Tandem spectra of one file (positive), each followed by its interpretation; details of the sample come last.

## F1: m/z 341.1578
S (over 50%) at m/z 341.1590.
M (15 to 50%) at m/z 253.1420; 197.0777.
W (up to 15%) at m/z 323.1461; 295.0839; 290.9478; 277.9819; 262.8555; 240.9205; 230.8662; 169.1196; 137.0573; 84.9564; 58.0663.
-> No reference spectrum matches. No confident formula. Mass differences fit H2O to 323.1461. Observed at 507 s.

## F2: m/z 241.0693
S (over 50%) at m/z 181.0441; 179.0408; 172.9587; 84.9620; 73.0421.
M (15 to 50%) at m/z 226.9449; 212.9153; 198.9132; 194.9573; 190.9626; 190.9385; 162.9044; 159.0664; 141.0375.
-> Tentative composition C9H14NaO6+. Much of the strong signal is not assigned to this ion. Observed at 508 s.

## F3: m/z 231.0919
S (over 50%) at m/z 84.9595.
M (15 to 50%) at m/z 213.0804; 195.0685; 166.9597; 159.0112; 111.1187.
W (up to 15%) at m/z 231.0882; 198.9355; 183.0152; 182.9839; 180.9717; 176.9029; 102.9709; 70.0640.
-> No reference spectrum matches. No confident formula. Mass differences fit H2O to 213.0804. Observed at 508 s.

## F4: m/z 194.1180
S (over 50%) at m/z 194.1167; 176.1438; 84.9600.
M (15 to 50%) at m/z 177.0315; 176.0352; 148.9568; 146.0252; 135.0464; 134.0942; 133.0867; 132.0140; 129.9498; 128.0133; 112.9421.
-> Tentative composition C11H16NO2+. Much of the strong signal is not assigned to this ion. Observed at 510 s.

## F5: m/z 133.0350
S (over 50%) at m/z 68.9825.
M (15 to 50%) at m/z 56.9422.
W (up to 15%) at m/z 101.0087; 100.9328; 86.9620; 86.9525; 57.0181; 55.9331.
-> Probably not a sample metabolite as such: magnesium adduct ion, MgC3H9O4+. Observed at 511 s.

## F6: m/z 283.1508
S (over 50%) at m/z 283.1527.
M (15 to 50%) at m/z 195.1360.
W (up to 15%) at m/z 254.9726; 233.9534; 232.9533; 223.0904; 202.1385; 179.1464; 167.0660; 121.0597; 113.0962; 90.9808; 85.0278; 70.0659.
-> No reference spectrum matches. No confident formula. Observed at 511 s.

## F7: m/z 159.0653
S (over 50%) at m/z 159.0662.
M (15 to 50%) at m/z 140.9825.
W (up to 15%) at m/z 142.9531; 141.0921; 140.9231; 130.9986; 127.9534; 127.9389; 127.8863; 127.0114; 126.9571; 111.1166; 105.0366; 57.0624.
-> Tentative composition C7H11O4+. A better scan would help confirm this. Observed at 513 s.

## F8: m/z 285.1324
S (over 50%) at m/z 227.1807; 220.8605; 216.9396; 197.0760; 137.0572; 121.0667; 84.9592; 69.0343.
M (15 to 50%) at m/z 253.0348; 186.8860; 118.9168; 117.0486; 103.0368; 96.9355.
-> Tentative composition C14H21O6+. A better scan would help confirm this. Much of the strong signal is not assigned to this ion. Observed at 515 s.

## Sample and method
Organism: Mus musculus
Acquired on: 6545 Q-TOF LC/MS
Preparation in this study: BALF extracted with chloroform-methanol-water (1:3:1); Agilent 6545 Q-TOF, Poroshell 120 SB-C18 reversed-phase column, positive ESI mode, MS1 threshold 1E4, MS2 1E3.
Latitude and longitude as deposited: 40.00 N, 83.02 W
Extract: chloroform-methanol-water (1:3:1)
Treatment: no ARDS, untreated
Material: bronchoalveolar lavage fluid
Health: healthy
Study: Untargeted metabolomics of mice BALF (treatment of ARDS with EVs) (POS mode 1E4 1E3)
Tags: BALF, Mouse, ARDS, lung inflammation, Extracellular vesicles
